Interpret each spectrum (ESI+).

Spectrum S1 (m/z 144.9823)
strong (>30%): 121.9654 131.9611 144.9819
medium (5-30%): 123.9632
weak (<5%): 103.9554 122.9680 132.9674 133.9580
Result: Reads as inorganic or metal-containing ion. (p = 0.80). Eluted at 7.1 min.

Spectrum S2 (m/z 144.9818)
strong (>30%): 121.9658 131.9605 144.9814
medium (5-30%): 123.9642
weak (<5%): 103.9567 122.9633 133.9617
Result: Reads as inorganic or metal-containing ion. (p = 0.80). Eluted at 7.1 min.

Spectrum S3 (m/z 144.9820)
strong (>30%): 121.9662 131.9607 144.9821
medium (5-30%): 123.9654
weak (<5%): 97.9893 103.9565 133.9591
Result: Reads as inorganic or metal-containing ion. (p = 0.80). Eluted at 7.2 min.

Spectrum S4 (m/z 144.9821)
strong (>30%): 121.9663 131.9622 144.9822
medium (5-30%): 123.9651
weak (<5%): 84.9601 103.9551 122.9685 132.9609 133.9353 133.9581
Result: Reads as inorganic or metal-containing ion. (p = 0.80). Eluted at 7.2 min.

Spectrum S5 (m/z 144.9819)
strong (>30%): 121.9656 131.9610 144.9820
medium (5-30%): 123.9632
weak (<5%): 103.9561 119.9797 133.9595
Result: Reads as inorganic or metal-containing ion. (p = 0.80). Eluted at 7.1 min.

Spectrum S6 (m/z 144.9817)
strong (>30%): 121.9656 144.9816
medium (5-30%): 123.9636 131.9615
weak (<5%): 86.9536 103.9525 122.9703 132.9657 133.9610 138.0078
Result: Reads as inorganic or metal-containing ion. (p = 0.80). Eluted at 7.2 min.

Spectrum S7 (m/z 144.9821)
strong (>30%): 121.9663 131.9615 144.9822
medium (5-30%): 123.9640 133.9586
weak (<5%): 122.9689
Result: Reads as inorganic or metal-containing ion. (p = 0.80). Eluted at 7.1 min.

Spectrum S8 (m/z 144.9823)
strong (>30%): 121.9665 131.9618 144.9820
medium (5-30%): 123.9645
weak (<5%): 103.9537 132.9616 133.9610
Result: Reads as inorganic or metal-containing ion. (p = 0.80). Eluted at 7.1 min.

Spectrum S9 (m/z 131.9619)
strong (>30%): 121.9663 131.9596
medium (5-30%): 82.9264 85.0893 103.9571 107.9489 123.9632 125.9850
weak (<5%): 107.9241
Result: Reads as inorganic or metal-containing ion. This scan alone may not settle the call. (p = 0.76). Eluted at 7.0 min.

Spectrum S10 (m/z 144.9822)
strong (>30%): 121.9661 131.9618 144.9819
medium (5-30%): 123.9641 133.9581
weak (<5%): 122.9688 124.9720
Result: Reads as inorganic or metal-containing ion. (p = 0.80). Eluted at 7.1 min.

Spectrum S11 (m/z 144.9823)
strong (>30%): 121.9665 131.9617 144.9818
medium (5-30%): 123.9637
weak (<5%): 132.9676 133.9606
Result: Reads as inorganic or metal-containing ion. (p = 0.80). Eluted at 7.0 min.

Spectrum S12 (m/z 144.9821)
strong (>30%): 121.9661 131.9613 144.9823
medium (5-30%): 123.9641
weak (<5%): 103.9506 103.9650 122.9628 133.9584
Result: Reads as inorganic or metal-containing ion. (p = 0.80). Eluted at 7.1 min.

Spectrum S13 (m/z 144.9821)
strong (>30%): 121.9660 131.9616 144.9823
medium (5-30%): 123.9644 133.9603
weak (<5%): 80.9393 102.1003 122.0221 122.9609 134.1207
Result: Reads as inorganic or metal-containing ion. (p = 0.80). Eluted at 7.1 min.

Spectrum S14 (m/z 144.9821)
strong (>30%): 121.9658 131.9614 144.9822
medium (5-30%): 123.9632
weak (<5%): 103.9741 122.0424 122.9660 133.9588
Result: Reads as inorganic or metal-containing ion. (p = 0.80). Eluted at 7.2 min.

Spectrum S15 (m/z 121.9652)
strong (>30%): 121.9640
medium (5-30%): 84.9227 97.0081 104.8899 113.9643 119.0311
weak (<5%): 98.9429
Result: Reads as inorganic or metal-containing ion. This scan alone may not settle the call. (p = 0.74). Eluted at 7.2 min.

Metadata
Sample origin: Citrus sinensis
Mass spectrometer: maXis 4G
Sample: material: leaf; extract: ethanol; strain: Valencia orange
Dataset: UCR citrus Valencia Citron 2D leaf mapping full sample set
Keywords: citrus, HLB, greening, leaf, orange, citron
